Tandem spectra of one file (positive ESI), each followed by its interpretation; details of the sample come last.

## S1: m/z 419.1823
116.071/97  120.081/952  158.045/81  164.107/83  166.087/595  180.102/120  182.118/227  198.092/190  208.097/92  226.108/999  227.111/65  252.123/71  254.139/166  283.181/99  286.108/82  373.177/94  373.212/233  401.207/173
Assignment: Likely formula C21H26N2O7 ([M+H]+, ion C21H27N2O7+). Class: Carboxylic acids and derivatives. Eluted at 4.7 min.
Fragment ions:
- 116.071 C5H10NO2+
- 120.081 C8H10N+
- 158.045 C6H8NO4+
- 164.107 C10H14NO+
- 166.087 C9H12NO2+
- 180.102 C10H14NO2+
- 182.118 C10H16NO2+
- 198.092 C13H12NO+
- 208.097 C11H14NO3+
- 226.108 C11H16NO4+
- 252.123 C13H18NO4+
- 254.139 C13H20NO4+
- 283.181 C18H23N2O+
- 286.108 C16H16NO4+
- 373.177 C20H25N2O5+ (CH2O2 lost)

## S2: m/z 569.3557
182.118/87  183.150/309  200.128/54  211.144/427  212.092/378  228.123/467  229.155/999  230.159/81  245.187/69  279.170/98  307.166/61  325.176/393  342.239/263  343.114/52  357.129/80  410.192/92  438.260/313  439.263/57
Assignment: Ion formula probably C28H49N4O8+. Eluted at 4.9 min.
Fragment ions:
- 182.118 C10H16NO2+
- 183.150 C10H19N2O+
- 200.128 C10H18NO3+
- 211.144 C11H19N2O2+
- 212.092 C10H14NO4+
- 228.123 C11H18NO4+
- 229.155 C11H21N2O3+
- 245.187 C12H25N2O3+
- 279.170 C15H23N2O3+
- 307.166 C16H23N2O4+
- 325.176 C16H25N2O5+
- 342.239 C17H32N3O4+
- 343.114 C14H19N2O8+
- 357.129 C15H21N2O8+
- 410.192 C19H28N3O7+
- 438.260 C22H36N3O6+

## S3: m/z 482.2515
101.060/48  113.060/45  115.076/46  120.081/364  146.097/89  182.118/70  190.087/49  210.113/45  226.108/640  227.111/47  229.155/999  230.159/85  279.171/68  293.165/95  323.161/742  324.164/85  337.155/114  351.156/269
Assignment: Ion formula probably C28H36NO6+. This scan alone may not settle the call. Much of the strong signal is not assigned to this ion. Eluted at 5.0 min.

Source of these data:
Species: Bradyrhizobium sp. CF659
Instrument: Q Exactive
This injection: material: culture supernatant; extract: methanol-water (1:1); method: C18 reverse phase, positive mode, Q Exactive; strain: Bradyrhizobium sp. CF659; medium: R2A
Dataset: Populus trees 153 microbial isolates
Keywords: Populus tree, Plant-microbiome
Repository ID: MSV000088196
